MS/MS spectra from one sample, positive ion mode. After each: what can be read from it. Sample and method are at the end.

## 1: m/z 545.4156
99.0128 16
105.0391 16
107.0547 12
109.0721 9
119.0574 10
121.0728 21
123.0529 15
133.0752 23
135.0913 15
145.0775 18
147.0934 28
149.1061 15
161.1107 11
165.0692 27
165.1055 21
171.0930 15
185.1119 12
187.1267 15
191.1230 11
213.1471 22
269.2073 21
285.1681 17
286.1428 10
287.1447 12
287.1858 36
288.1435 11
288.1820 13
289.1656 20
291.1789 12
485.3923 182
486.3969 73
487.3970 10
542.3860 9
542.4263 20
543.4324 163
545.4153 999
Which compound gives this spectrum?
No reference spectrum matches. No formula scored well. Mass differences fit C2H4O2 to 485.3923. Low-mass fragments fit 135.0913 C8H11N2+. RT = 583 s

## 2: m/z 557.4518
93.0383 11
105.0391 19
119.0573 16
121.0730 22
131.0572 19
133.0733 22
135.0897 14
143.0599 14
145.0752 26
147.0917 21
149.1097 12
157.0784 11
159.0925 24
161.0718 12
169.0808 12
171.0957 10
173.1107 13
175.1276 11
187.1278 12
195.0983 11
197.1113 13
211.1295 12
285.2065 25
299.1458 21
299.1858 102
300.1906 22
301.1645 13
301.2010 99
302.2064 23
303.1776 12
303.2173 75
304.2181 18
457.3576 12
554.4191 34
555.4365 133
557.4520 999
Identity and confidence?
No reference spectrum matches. No formula scored well. Low-mass fragments fit 143.0599 C9H7N2+. RT = 587 s

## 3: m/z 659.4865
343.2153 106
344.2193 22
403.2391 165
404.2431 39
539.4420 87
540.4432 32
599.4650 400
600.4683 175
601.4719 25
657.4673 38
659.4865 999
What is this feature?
Ion formula probably C38H68NaO7+. Confidence 0.55. RT = 593 s.
Annotated peaks: 659.4865 C38H68NaO7+ (precursor); 599.4650 C36H64NaO5+ (loss of C2H4O2); 539.4420 C34H60NaO3+

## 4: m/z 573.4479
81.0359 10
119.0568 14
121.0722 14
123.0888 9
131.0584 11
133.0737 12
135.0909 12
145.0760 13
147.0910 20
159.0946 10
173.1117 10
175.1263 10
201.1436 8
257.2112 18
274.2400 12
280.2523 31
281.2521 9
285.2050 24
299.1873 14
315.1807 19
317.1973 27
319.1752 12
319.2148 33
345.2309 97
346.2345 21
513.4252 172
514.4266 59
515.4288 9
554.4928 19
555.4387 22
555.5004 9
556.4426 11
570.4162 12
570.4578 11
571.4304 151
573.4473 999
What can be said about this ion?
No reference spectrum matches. Candidate ion formulas, none certain: C31H61N2O7+, score 0.74. If right, neutral C31H60N2O7, [M+H]+. If C31H61N2O7+: fragments: 555.4387 C31H59N2O6+, 513.4252 C29H57N2O5+, 319.1752 C15H27O7+, 315.1807 C16H27O6+, 285.2050 C16H29O4+, 257.2112 C15H29O3+, 145.0760 C9H9N2+, 135.0909 C8H11N2+. Mass differences fit C2H4O2 to 513.4252. RT = 602 s

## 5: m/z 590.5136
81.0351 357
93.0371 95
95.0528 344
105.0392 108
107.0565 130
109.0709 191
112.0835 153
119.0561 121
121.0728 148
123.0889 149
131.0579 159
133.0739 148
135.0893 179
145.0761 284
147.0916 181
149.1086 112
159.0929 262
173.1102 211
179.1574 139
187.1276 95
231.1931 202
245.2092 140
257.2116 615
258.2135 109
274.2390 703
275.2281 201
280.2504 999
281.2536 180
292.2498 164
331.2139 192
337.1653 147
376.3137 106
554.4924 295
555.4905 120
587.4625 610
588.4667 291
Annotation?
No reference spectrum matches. No formula scored well. Mass differences fit 2 H2O to 554.4924. Low-mass fragments fit 145.0761 C9H9N2+. RT = 605 s

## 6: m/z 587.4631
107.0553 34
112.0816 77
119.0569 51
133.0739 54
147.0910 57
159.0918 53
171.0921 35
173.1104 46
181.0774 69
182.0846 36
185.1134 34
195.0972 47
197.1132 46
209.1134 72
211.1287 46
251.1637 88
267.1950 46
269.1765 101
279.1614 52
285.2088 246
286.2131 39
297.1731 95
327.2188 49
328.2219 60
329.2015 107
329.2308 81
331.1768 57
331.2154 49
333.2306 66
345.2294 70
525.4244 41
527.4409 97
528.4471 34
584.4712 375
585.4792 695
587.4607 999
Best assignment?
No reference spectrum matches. No formula scored well. Mass differences fit C2H4O2 to 527.4409. Low-mass fragments fit 171.0921 C11H11N2+. RT = 618 s

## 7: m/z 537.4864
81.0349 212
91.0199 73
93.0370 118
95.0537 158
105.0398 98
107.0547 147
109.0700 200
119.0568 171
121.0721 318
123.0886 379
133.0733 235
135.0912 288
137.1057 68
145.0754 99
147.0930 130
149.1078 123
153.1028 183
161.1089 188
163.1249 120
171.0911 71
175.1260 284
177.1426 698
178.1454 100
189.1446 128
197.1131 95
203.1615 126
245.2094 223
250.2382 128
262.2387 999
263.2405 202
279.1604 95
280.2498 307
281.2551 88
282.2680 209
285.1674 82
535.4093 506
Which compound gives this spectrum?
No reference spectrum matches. No formula scored well. Low-mass fragments fit 171.0911 C11H11N2+, 153.1028 C8H13N2O+, 149.1078 C9H13N2+, 145.0754 C9H9N2+, 135.0912 C8H11N2+. RT = 619 s

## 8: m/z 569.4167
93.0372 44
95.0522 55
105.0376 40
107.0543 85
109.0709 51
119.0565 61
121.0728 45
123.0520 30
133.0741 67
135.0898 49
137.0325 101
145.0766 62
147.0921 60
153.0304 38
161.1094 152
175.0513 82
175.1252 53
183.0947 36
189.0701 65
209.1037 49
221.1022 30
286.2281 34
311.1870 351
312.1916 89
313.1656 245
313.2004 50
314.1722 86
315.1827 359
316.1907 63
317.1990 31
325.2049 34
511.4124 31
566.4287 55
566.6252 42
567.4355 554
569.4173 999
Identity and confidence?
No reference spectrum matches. No formula scored well. Low-mass fragments fit 145.0766 C9H9N2+. RT = 622 s

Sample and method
Source: Sarcophyton glaucum
Instrument: maXis
Preparation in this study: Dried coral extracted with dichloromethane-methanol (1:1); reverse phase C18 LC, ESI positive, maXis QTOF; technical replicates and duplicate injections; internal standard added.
Run details: setting: Short Drop-Off; extract: dichloromethane-methanol (1:1); latitude and longitude as deposited: 7.27 N, 134.53 E; material: soft coral crude extract; method: C18 reverse phase, ESI positive, maXis; strain: S. glaucum clade F
Study: Sarcophyton coral samples from Palau
Keywords: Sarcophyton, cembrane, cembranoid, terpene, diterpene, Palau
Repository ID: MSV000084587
